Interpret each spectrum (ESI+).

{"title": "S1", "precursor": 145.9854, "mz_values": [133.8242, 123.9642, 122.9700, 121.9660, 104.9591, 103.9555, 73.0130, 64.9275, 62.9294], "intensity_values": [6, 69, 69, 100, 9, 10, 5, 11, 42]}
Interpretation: Reads as inorganic or metal-containing ion. Retention 8.2 min.

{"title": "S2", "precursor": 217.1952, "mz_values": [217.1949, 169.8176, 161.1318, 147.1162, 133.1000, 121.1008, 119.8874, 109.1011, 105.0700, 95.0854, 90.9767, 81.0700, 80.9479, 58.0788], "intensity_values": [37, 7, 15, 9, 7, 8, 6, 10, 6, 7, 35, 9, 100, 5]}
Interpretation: The ion is C16H25+. A better scan would help confirm this. Much of the strong signal is not assigned to this ion. Retention 8.1 min.

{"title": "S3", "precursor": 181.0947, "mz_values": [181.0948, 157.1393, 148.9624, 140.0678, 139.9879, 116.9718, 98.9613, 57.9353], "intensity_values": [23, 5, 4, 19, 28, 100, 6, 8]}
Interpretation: Tentative composition C7H14N2NaO2+. Much of the strong signal is not assigned to this ion. Retention 8.2 min.

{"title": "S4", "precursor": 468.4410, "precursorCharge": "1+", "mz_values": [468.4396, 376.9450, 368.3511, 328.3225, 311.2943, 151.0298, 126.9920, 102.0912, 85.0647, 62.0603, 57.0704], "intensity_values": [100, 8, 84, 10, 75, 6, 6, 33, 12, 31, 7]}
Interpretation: [M+H]+ of C29H57NO3; probably CCCCCCCCCCCCCCCCCC(=O)OCCN1C(C)(C)CC(O)CC1(C)C or a near isomer. Likely class: Fatty Acyls. Retention 8.1 min.
Candidates for C29H57NO3 [M+H]+, with the chance of each: CCCCCCCCCCCCCCCCCC(=O)OCCN1C(C)(C)CC(O)CC1(C)C, p=0.71 | something else, p=0.29
Assigned peaks: 57.0704 C4H9+ | 62.0603 C2H8NO+ | 85.0647 C5H9O+ | 102.0912 C5H12NO+ | 311.2943 C20H39O2+ | 368.3511 C23H46NO2+ | 468.4396 precursor

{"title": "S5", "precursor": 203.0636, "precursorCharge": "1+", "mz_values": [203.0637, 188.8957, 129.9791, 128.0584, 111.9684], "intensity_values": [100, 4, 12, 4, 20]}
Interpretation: Tentative composition C11H11N2S+. Retention 8.1 min.

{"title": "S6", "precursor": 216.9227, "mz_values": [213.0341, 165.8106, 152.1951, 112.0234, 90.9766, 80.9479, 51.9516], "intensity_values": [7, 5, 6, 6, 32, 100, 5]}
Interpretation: Reads as inorganic or metal-containing ion. Retention 8.2 min.

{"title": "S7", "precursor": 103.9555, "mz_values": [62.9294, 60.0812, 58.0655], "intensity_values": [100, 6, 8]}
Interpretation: Unknown. Retention 8.2 min.

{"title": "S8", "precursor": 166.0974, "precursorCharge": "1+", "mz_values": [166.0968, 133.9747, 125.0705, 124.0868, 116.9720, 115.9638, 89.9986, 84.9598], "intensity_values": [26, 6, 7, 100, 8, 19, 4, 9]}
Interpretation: Ion C8H12N3O+, likely [M+H]+ of C8H11N3O; structure open. A better scan would help confirm this. Retention 8.1 min.
Assigned peaks: 124.0868 C6H10N3+ (loss of C2H2O) | 125.0705 C6H9N2O+ (loss of C2H3N) | 166.0968 precursor

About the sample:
Mass spectrometer: Q Exactive
Method: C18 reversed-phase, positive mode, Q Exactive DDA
Run type: blank
Title: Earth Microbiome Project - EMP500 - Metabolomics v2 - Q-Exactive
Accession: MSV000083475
